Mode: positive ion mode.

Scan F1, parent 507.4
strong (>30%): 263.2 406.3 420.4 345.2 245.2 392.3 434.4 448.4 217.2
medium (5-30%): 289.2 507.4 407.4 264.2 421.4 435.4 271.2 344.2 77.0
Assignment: Best ion formula, uncertain: C28H59O3S2+. This ion alone may not settle the call. tR 37.2 min.

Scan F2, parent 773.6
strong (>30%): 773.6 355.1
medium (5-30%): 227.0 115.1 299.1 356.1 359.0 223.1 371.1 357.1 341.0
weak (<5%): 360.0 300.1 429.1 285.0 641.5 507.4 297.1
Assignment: Reads as siloxane background ion. tR 37.6 min.

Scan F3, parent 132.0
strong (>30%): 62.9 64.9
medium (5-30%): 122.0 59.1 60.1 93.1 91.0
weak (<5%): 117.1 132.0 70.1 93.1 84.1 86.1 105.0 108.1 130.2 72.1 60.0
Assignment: Reads as inorganic or metal-containing ion. tR 37.8 min.

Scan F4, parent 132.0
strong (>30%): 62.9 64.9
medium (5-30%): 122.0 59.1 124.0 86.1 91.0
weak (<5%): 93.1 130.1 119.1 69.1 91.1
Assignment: Reads as inorganic or metal-containing ion. tR 38.3 min.

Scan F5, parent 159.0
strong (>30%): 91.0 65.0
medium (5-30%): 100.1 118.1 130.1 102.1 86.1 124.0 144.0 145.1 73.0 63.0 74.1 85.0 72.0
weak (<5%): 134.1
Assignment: Reads as inorganic or metal-containing ion. tR 38.9 min.

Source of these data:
Acquired on: maXis
Run type: blank
Data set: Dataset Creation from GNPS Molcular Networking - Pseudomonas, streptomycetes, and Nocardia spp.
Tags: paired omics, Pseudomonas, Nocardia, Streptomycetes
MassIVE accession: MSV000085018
